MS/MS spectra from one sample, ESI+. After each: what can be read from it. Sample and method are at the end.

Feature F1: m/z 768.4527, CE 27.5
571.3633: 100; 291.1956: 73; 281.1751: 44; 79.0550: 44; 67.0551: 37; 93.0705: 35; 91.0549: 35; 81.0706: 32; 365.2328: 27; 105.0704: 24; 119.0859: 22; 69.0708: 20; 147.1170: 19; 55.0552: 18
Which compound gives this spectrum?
Ion C40H66NO13+, likely [M+NH4]+ of C40H62O13; structure open. (p = 0.77).
Peaks: 55.0552: C4H7+; 67.0551: C5H7+; 69.0708: C5H9+; 79.0550: C6H7+; 81.0706: C6H9+; 91.0549: C7H7+; 93.0705: C7H9+; 105.0704: C8H9+; 119.0859: C9H11+; 147.1170: C11H15+; 281.1751: C16H25O4+; 291.1956: C18H27O3+; 365.2328: C21H33O5+; 571.3633: C34H51O7+

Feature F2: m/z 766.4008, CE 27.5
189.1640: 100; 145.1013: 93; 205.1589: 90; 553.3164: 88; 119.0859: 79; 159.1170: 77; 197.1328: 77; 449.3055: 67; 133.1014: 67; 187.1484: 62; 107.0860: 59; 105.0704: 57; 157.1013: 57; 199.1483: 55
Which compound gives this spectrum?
Ion formula probably C39H60NO14+. (p = 0.82).
Peaks: 105.0704: C8H9+; 107.0860: C8H11+; 119.0859: C9H11+; 133.1014: C10H13+; 145.1013: C11H13+; 157.1013: C12H13+; 159.1170: C12H15+; 187.1484: C14H19+; 189.1640: C14H21+; 197.1328: C15H17+; 199.1483: C15H19+; 205.1589: C14H21O+; 449.3055: C30H41O3+; 553.3164: C33H45O7+

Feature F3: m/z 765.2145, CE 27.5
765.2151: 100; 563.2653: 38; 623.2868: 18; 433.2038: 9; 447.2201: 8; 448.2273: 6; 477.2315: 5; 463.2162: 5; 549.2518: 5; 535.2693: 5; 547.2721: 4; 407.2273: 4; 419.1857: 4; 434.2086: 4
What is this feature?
No confident match or formula.

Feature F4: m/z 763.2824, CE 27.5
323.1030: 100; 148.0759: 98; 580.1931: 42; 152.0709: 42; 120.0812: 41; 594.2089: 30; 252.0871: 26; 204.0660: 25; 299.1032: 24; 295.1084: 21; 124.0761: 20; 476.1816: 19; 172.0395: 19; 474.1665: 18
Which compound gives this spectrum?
Fragments with one fitting formula: 152.0709 C8H10NO2+, 124.0761 C7H10NO+, 120.0812 C8H10N+. Often a marker: 120.0812 (phenylalanine immonium); isomers are possible.

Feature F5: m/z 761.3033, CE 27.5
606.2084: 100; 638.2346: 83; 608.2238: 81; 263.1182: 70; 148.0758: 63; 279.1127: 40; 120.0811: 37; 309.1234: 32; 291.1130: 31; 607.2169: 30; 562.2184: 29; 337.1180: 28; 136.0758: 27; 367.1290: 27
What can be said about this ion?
Fragments with one fitting formula: 136.0758 C8H10NO+, 120.0811 C8H10N+. Often a marker: 136.0758 (tyrosine immonium), 120.0811 (phenylalanine immonium); isomers are possible.

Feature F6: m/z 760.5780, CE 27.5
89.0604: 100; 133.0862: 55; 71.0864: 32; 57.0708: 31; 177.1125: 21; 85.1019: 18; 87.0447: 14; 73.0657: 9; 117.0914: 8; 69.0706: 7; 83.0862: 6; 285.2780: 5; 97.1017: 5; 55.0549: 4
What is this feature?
Tentatively CCCCCCCCCCCCCCOCCOCCOCCOCCOCCOCCOCCOCCOCCOCCOCCOCCO or a related isomer (C38H78O13, [M+NH4]+). (p = 0.53).
Chance of each structure for C38H78O13 [M+NH4]+: 0.53 CCCCCCCCCCCCCCOCCOCCOCCOCCOCCOCCOCCOCCOCCOCCOCCOCCO; 0.47 other
Peaks: 55.0549: C4H7+; 57.0708: C4H9+; 69.0706: C5H9+; 71.0864: C5H11+; 73.0657: C4H9O+; 83.0862: C6H11+; 85.1019: C6H13+; 87.0447: C4H7O2+; 89.0604: C4H9O2+; 97.1017: C7H13+; 117.0914: C6H13O2+; 133.0862: C6H13O3+; 177.1125: C8H17O4+

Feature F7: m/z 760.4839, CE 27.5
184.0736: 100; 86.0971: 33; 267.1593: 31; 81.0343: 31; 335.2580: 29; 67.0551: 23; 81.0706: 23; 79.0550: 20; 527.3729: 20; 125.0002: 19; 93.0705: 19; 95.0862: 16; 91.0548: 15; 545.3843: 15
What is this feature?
Fragments with one fitting formula: 95.0862 C7H11+, 93.0705 C7H9+, 91.0548 C7H7+, 86.0971 C5H12N+. Often a marker: 91.0548 (benzyl or tropylium); isomers are possible.

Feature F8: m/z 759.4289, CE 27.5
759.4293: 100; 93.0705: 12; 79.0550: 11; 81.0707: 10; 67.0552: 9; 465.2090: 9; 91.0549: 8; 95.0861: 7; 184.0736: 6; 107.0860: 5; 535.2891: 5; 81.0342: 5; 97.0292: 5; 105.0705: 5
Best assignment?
Fragments with one fitting formula: 107.0860 C8H11+, 105.0705 C8H9+, 95.0861 C7H11+, 93.0705 C7H9+, 91.0549 C7H7+. Often a marker: 91.0549 (benzyl or tropylium); isomers are possible.

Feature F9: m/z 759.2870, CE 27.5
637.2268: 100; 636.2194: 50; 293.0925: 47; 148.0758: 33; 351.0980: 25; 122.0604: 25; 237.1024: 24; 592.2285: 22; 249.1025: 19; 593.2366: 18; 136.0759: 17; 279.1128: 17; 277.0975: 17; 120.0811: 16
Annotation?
Fragments with one fitting formula: 136.0759 C8H10NO+, 122.0604 C7H8NO+, 120.0811 C8H10N+. Often a marker: 136.0759 (tyrosine immonium), 120.0811 (phenylalanine immonium); isomers are possible. Ranked ion formulas (unconfirmed): C39H43N4O12+ (96% of fragment height).

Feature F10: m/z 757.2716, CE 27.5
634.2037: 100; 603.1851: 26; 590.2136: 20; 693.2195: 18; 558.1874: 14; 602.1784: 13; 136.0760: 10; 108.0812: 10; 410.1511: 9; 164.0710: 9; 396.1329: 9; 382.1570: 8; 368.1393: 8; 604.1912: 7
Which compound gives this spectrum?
Fragments with one fitting formula: 136.0760 C8H10NO+, 108.0812 C7H10N+. Ranked ion formulas (unconfirmed): C39H41N4O12+ (96% of fragment height).

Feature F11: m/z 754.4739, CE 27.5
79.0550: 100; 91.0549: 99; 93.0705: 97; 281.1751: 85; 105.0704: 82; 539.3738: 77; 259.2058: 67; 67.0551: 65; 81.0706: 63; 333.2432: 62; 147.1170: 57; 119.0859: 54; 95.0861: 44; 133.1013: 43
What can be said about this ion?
Fragments with one fitting formula: 147.1170 C11H15+, 133.1013 C10H13+, 119.0859 C9H11+, 105.0704 C8H9+, 95.0861 C7H11+, 93.0705 C7H9+, 91.0549 C7H7+. Often a marker: 91.0549 (benzyl or tropylium); isomers are possible.

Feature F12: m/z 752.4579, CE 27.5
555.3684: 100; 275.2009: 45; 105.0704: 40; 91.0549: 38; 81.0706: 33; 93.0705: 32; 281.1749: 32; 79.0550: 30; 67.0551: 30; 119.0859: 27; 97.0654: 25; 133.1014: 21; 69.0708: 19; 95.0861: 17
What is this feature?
Ion formula probably C40H66NO12+. (p = 0.58).
Peaks: 67.0551: C5H7+; 69.0708: C5H9+; 79.0550: C6H7+; 81.0706: C6H9+; 91.0549: C7H7+; 93.0705: C7H9+; 95.0861: C7H11+; 97.0654: C6H9O+; 105.0704: C8H9+; 119.0859: C9H11+; 133.1014: C10H13+; 275.2009: C18H27O2+; 281.1749: C16H25O4+; 555.3684: C34H51O6+

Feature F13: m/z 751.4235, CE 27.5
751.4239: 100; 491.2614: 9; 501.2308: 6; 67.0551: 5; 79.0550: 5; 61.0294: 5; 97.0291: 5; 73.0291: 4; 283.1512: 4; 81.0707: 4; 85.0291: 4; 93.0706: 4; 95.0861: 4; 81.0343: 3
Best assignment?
Fragments with one fitting formula: 97.0291 C5H5O2+, 95.0861 C7H11+, 93.0706 C7H9+.

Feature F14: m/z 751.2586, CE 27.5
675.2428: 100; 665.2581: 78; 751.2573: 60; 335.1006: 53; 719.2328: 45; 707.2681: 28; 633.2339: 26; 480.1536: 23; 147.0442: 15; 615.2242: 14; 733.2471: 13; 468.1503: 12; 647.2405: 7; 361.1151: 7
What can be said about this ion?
Mass differences fit CH4O to 719.2328, C3H2O3 to 665.2581.

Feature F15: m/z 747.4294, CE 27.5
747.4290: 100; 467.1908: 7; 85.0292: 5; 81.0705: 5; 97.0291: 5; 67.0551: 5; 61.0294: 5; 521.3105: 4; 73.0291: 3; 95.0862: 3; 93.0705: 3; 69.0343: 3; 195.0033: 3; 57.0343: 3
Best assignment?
Fragments with one fitting formula: 97.0291 C5H5O2+, 95.0862 C7H11+, 93.0705 C7H9+, 81.0705 C6H9+.

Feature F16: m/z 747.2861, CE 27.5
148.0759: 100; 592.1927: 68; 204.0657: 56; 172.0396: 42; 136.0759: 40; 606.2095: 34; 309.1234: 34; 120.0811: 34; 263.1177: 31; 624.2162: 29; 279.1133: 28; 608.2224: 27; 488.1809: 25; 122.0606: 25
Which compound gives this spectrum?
Fragments with one fitting formula: 136.0759 C8H10NO+, 122.0606 C7H8NO+, 120.0811 C8H10N+. Often a marker: 136.0759 (tyrosine immonium), 120.0811 (phenylalanine immonium); isomers are possible.

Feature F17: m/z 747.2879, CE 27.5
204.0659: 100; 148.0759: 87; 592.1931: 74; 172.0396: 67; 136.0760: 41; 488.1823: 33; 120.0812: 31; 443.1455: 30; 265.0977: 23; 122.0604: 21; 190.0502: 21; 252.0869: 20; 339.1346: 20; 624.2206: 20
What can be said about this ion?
Fragments with one fitting formula: 136.0760 C8H10NO+, 122.0604 C7H8NO+, 120.0812 C8H10N+. Often a marker: 136.0760 (tyrosine immonium), 120.0812 (phenylalanine immonium); isomers are possible. Ranked ion formulas (unconfirmed): C38H43N4O12+ (100% of fragment height).

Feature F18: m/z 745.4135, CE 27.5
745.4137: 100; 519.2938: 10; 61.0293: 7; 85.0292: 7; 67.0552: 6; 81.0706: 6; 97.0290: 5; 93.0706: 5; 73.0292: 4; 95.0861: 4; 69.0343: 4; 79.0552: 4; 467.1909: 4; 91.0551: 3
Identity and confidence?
Ion C39H62NaO12+, likely [M+Na]+ of C39H62O12; structure open. (p = 0.77).
Peaks: 61.0293: C2H5O2+; 67.0552: C5H7+; 69.0343: C4H5O+; 73.0292: C3H5O2+; 79.0552: C6H7+; 81.0706: C6H9+; 85.0292: C4H5O2+; 91.0551: C7H7+; 93.0706: C7H9+; 95.0861: C7H11+; 97.0290: C5H5O2+; 519.2938: C27H44NaO8+; 745.4137: precursor

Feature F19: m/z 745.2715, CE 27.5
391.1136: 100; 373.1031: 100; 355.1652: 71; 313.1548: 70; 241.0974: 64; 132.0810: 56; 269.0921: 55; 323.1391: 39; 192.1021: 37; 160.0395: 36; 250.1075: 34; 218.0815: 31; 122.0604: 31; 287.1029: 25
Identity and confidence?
Fragments with one fitting formula: 132.0810 C9H10N+, 122.0604 C7H8NO+. Ranked ion formulas (unconfirmed): C38H41N4O12+ (100% of fragment height).

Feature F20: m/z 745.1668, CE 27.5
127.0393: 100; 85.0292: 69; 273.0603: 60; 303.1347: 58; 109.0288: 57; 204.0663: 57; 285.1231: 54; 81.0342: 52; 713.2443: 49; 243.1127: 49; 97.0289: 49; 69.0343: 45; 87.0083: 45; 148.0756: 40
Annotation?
Fragments with one fitting formula: 148.0756 C9H10NO+, 127.0393 C6H7O3+, 109.0288 C6H5O2+, 97.0289 C5H5O2+, 87.0083 C3H3O3+.

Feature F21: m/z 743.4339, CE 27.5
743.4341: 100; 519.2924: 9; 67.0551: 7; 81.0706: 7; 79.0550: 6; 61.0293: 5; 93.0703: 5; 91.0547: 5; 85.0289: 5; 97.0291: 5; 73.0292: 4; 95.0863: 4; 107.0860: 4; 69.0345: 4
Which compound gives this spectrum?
Fragments with one fitting formula: 107.0860 C8H11+, 97.0291 C5H5O2+, 93.0703 C7H9+, 91.0547 C7H7+, 85.0289 C4H5O2+. Often a marker: 91.0547 (benzyl or tropylium); isomers are possible.

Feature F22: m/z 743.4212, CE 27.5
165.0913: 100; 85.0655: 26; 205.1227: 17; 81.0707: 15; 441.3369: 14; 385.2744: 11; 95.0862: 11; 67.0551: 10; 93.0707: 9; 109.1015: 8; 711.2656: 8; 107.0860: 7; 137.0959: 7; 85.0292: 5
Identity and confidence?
Ranked ion formulas (unconfirmed): C38H63O14+ (70% of fragment height). Top candidate: [M+H]+ of C38H62O14. Assuming C38H63O14+: assigned ions: 441.3369 C29H45O3+, 385.2744 C25H37O3+, 205.1227 C13H17O2+, 165.0913 C10H13O2+, 137.0959 C9H13O+, 109.1015 C8H13+, 107.0860 C8H11+, 95.0862 C7H11+, 93.0707 C7H9+, 85.0655 C5H9O+, 85.0292 C4H5O2+, 81.0707 C6H9+, 67.0551 C5H7+.

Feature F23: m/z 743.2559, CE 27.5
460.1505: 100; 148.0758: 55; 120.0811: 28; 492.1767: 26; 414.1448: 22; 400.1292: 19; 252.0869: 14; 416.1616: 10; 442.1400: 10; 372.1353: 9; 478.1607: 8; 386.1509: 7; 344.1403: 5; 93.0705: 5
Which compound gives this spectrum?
Fragments with one fitting formula: 148.0758 C9H10NO+, 120.0811 C8H10N+, 93.0705 C7H9+. Often a marker: 120.0811 (phenylalanine immonium); isomers are possible. Ranked ion formulas (unconfirmed): C38H39N4O12+ (97% of fragment height).

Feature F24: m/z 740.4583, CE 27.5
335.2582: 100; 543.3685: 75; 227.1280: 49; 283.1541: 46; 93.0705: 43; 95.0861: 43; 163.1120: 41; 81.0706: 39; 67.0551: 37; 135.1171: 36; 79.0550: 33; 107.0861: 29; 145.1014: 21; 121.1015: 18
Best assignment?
Ion formula probably C39H66NO12+. (p = 0.64).
Peaks: 67.0551: C5H7+; 79.0550: C6H7+; 81.0706: C6H9+; 93.0705: C7H9+; 95.0861: C7H11+; 107.0861: C8H11+; 121.1015: C9H13+; 135.1171: C10H15+; 145.1014: C11H13+; 163.1120: C11H15O+; 227.1280: C12H19O4+; 283.1541: C15H23O5+; 335.2582: C21H35O3+; 543.3685: C33H51O6+

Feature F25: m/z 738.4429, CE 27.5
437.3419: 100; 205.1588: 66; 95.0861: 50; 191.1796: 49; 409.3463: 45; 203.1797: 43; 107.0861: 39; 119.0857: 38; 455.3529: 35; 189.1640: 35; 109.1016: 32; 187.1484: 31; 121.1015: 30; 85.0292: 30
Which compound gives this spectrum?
Ion C39H64NO12+, likely [M+NH4]+ of C39H60O12; structure open. (p = 0.80).
Peaks: 85.0292: C4H5O2+; 95.0861: C7H11+; 107.0861: C8H11+; 109.1016: C8H13+; 119.0857: C9H11+; 121.1015: C9H13+; 187.1484: C14H19+; 189.1640: C14H21+; 191.1796: C14H23+; 203.1797: C15H23+; 205.1588: C14H21O+; 409.3463: C29H45O+; 437.3419: C30H45O2+; 455.3529: C30H47O3+

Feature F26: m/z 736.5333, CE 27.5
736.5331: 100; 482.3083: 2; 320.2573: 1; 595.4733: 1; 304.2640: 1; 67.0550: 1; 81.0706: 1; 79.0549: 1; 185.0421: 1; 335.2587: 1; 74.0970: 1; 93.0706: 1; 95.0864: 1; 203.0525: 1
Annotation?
Fragments with one fitting formula: 93.0706 C7H9+, 79.0549 C6H7+, 74.0970 C4H12N+.

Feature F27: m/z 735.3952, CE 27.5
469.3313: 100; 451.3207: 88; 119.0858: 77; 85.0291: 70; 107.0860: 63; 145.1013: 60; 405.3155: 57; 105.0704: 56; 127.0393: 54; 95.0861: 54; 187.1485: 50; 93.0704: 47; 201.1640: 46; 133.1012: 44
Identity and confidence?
Ion formula probably C39H59O13+. (p = 0.83).
Peaks: 85.0291: C4H5O2+; 93.0704: C7H9+; 95.0861: C7H11+; 105.0704: C8H9+; 107.0860: C8H11+; 119.0858: C9H11+; 127.0393: C6H7O3+; 133.1012: C10H13+; 145.1013: C11H13+; 187.1485: C14H19+; 201.1640: C15H21+; 405.3155: C29H41O+; 451.3207: C30H43O3+; 469.3313: C30H45O4+

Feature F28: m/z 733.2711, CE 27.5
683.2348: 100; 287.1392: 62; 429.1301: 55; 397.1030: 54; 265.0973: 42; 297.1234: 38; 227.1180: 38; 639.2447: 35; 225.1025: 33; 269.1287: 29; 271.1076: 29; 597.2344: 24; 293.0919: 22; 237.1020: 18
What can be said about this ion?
No annotation.

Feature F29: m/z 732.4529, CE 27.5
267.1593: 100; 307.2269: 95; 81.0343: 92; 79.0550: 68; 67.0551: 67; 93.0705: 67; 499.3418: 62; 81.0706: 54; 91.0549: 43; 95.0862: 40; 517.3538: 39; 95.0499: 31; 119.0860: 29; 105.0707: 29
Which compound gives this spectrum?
Ion formula probably C37H66NO13+. (p = 0.59).
Peaks: 67.0551: C5H7+; 79.0550: C6H7+; 81.0343: C5H5O+; 81.0706: C6H9+; 91.0549: C7H7+; 93.0705: C7H9+; 95.0499: C6H7O+; 95.0862: C7H11+; 105.0707: C8H9+; 119.0860: C9H11+; 267.1593: C15H23O4+; 307.2269: C19H31O3+

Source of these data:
Source given for the study: Perilla frutescens
Instrument: Q Exactive
Study: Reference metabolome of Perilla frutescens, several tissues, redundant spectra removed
